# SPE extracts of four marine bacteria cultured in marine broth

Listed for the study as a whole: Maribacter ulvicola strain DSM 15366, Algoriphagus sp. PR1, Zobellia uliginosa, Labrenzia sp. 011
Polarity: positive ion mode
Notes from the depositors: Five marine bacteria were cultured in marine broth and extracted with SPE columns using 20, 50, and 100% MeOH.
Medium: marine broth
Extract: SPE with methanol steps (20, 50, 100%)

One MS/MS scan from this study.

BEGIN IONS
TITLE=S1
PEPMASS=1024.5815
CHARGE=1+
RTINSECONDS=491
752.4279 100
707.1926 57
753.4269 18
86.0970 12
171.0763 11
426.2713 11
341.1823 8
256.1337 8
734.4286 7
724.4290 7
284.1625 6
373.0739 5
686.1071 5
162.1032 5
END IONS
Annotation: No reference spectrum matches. No confident formula. Fragments with one fitting formula: 171.0763 C7H11N2O3+, 86.0970 C5H12N+.
